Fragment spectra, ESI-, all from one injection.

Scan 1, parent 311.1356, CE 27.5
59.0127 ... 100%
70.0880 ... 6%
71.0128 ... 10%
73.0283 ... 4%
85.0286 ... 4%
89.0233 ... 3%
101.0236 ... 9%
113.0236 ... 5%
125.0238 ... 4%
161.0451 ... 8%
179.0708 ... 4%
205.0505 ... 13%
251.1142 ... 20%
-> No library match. Formula candidates: C13H19N4O5- (score 0.11, explains 71%). Losses from the precursor: C2H4O2 to 251.1142.

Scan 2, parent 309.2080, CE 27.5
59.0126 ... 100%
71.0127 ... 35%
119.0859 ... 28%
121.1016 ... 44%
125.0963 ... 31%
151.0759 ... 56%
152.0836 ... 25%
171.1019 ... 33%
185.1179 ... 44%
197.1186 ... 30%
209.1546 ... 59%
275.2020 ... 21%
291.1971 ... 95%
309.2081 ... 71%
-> Tentative composition C18H29O4-.
Peak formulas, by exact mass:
- 119.0859 C9H11-
- 121.1016 C9H13-
- 151.0759 C9H11O2-
- 152.0836 C9H12O2-•
- 171.1019 C9H15O3-
- 185.1179 C10H17O3-
- 197.1186 C11H17O3-
- 209.1546 C13H21O2-
- 291.1971 C18H27O3- loss of H2O
- 309.2081 precursor

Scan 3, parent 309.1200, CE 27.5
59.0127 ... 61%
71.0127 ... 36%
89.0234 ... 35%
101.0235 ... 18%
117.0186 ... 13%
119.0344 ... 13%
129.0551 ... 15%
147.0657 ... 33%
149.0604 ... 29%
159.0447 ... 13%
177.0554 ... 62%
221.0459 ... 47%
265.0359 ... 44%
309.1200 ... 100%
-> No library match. Formula candidates: C13H17N4O5- (score 0.25, explains 80%).

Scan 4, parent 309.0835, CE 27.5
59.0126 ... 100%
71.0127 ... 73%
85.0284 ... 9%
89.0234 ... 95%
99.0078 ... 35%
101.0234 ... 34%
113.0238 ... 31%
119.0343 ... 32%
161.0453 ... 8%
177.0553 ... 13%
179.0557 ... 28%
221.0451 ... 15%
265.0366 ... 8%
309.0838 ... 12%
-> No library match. Formula candidates: C12H13N4O6- (score 0.37, explains 83%).

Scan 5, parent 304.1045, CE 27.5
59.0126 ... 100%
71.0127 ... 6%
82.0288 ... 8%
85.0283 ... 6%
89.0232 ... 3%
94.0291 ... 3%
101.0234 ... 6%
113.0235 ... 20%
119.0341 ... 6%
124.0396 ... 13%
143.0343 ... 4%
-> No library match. No confident formula.

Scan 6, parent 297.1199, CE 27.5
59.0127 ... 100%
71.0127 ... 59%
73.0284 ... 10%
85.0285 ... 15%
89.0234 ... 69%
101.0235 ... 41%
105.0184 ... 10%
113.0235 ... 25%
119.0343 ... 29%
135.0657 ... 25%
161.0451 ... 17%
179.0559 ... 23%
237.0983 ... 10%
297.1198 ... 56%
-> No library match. Formula candidates: C12H17N4O5- (score 0.08, explains 77%).

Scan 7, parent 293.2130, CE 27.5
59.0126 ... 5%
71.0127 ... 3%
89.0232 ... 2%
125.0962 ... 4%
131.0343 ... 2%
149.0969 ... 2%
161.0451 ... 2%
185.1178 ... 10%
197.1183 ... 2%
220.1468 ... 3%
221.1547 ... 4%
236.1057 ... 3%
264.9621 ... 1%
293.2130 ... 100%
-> Composition C18H29O3-; not identified further.

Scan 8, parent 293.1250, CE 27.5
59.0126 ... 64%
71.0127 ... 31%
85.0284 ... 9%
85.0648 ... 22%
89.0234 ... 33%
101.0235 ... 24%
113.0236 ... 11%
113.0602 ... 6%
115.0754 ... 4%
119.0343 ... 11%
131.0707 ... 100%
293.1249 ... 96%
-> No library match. Formula candidates: C13H17N4O4- (score 0.49, explains 89%).

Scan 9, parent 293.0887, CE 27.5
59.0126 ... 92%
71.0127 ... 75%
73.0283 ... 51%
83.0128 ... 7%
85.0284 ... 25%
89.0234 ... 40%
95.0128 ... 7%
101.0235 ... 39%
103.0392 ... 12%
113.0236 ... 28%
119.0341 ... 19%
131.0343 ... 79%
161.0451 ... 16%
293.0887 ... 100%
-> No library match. Formula candidates: C12H13N4O5- (score 0.58, explains 91%). The first would be C12H14N4O5 as [M-H]-. If C12H13N4O5-: assigned ions: 161.0451 C6H9O5-, 131.0343 C5H7O4-.

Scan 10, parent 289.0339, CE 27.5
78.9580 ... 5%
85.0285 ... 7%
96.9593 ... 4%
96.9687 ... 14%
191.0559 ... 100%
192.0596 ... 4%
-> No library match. Formula candidates: C7H14O10P- (score 0.09, explains 37%).

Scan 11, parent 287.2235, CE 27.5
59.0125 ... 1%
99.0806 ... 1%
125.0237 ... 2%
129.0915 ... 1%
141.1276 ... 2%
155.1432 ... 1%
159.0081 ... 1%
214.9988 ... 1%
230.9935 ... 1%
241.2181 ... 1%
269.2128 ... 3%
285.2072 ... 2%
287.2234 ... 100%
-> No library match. No confident formula. Losses from the precursor: H2O to 269.2128, CH2O2 to 241.2181.

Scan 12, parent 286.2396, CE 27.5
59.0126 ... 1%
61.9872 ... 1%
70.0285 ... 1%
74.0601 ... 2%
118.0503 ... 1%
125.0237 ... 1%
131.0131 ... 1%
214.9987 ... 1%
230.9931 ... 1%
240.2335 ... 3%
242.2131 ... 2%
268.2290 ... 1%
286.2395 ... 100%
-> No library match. No confident formula. Losses from the precursor: H2O to 268.2290, CH2O2 to 240.2335.

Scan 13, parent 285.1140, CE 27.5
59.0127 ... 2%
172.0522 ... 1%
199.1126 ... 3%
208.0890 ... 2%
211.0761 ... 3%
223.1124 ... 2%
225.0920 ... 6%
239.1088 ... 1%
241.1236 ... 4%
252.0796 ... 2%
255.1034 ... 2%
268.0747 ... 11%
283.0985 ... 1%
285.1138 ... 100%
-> Tentative composition C17H17O4-.
Peak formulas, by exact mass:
- 172.0522 C11H8O2-•
- 199.1126 C14H15O- loss of C3H2O3
- 208.0890 C15H12O-•
- 211.0761 C14H11O2- loss of C3H6O2
- 223.1124 C16H15O- loss of CH2O3
- 225.0920 C15H13O2- loss of C2H4O2
- 239.1088 C16H15O2- loss of CH2O2
- 241.1236 C16H17O2- loss of CO2
- 252.0796 C16H12O3-•
- 255.1034 C16H15O3- loss of CH2O
- 285.1138 precursor

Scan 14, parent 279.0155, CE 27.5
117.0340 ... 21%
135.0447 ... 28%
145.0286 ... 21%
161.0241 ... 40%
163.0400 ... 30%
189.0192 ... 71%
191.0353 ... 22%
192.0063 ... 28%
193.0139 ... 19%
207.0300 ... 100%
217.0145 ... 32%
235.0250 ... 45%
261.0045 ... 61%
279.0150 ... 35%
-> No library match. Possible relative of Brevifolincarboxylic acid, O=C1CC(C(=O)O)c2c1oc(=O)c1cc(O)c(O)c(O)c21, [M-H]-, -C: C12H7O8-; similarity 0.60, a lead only. Formula candidates: C12H7O8- (score 0.71, explains 70%). If C12H7O8-: main product ions: 235.0250 C11H7O6-, 207.0300 C10H7O5-, 193.0139 C9H5O5-, 191.0353 C10H7O4-, 163.0400 C9H7O3-, 161.0241 C9H5O3-, 117.0340 C8H5O-. Losses from the precursor: H2O to 261.0045, CO2 to 235.0250.

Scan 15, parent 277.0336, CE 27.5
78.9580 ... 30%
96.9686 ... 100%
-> Composition C6H14O10P-; not identified further.

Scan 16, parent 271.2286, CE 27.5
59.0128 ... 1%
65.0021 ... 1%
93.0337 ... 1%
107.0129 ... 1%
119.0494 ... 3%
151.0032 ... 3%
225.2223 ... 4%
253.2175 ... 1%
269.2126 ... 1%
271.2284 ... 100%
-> Composition C16H31O3-; not identified further.

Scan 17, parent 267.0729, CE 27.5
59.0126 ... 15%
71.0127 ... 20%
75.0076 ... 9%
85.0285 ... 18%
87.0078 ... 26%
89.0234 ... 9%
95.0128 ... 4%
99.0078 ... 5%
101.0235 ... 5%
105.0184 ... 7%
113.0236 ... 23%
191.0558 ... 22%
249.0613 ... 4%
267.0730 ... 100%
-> Tentative composition C9H15O9-. The call may need more than this one scan.

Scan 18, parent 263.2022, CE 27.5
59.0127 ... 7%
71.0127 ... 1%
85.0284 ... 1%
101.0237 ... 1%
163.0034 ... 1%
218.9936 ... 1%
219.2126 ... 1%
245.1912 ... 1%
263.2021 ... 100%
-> Composition C17H27O2-; not identified further.

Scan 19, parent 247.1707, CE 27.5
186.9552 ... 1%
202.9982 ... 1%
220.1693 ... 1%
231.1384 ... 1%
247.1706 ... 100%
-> Composition C16H23O2-; not identified further.

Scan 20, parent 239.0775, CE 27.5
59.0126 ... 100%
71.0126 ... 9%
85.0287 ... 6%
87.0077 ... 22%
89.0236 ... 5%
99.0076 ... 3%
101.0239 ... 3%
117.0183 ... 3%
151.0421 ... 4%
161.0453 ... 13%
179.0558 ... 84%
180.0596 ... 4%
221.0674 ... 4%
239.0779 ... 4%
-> Tentative composition C8H15O8-. The call may need more than this one scan.

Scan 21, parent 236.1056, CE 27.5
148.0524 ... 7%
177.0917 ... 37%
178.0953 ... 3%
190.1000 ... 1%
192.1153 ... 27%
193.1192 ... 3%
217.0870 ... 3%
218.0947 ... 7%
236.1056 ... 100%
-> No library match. No confident formula. Losses from the precursor: H2O to 218.0947, CO2 to 192.1153.

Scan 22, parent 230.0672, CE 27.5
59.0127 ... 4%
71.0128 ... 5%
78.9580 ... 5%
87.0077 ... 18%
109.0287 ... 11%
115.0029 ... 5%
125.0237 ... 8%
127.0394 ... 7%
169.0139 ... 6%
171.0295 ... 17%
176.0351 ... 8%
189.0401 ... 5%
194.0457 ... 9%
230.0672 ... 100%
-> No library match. No confident formula. Losses from the precursor: 2 H2O to 194.0457, 3 H2O to 176.0351.

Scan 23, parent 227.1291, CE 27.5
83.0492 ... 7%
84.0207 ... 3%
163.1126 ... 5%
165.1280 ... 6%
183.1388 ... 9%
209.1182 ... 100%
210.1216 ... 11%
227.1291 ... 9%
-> Tentative composition C12H19O4-. The call may need more than this one scan.
Peak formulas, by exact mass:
- 163.1126 C11H15O- loss of CH2O2 + H2O
- 165.1280 C11H17O- loss of CH2O3
- 183.1388 C11H19O2- loss of CO2
- 209.1182 C12H17O3- loss of H2O
- 227.1291 precursor

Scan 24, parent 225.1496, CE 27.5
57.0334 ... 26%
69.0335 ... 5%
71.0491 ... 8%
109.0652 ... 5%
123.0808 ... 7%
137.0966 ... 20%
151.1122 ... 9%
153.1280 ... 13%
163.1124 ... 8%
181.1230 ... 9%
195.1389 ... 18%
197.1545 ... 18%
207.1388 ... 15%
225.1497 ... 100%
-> Composition C13H21O3-; not identified further.
Peak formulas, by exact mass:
- 109.0652 C7H9O-
- 123.0808 C8H11O-
- 137.0966 C9H13O- loss of C4H8O2
- 151.1122 C10H15O- loss of C3H6O2
- 153.1280 C10H17O- loss of C3H4O2
- 163.1124 C11H15O- loss of C2H6O2
- 181.1230 C11H17O2- loss of C2H4O
- 195.1389 C12H19O2- loss of CH2O
- 197.1545 C12H21O2- loss of CO
- 207.1388 C13H19O2- loss of H2O
- 225.1497 precursor

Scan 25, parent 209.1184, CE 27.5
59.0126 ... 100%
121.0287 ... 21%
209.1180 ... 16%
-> Tentative composition C12H17O3-. The call may need more than this one scan.

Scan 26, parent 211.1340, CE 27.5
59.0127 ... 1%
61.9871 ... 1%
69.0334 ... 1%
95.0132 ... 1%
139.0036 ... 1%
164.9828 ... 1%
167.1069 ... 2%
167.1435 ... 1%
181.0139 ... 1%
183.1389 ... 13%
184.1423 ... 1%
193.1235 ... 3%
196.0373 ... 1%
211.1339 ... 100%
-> Tentative composition C12H19O3-. The call may need more than this one scan.
Peak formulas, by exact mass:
- 95.0132 C5H3O2-
- 167.1435 C11H19O- loss of CO2
- 183.1389 C11H19O2- loss of CO
- 193.1235 C12H17O2- loss of H2O
- 211.1339 precursor

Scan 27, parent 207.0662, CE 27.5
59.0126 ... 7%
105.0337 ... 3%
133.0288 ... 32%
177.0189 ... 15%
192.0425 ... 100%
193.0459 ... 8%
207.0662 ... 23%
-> Tentative composition C11H11O4-. The call may need more than this one scan.
Peak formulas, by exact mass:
- 133.0288 C8H5O2- loss of C3H6O2
- 177.0189 C9H5O4- loss of C2H6
- 192.0425 C10H8O4-•
- 207.0662 precursor

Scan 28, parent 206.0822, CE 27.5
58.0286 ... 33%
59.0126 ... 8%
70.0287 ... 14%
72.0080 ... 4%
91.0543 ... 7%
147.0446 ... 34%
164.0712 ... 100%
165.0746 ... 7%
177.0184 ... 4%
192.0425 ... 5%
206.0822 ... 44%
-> Tentative composition C11H12NO3-. The call may need more than this one scan.
Peak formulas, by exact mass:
- 147.0446 C9H7O2- loss of C2H5NO
- 164.0712 C9H10NO2- loss of C2H2O
- 206.0822 precursor

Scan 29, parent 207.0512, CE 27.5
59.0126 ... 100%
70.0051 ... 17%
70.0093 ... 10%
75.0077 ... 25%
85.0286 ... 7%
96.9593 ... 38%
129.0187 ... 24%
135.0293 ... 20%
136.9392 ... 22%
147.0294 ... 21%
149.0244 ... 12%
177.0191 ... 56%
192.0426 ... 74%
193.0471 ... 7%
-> Tentative composition C7H11O7-. The call may need more than this one scan.

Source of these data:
Organism listed for the study: Vernicia fordii
MS platform: Q Exactive
Project: Reference metabolome of Vernicia fordii, several tissues, redundant spectra removed
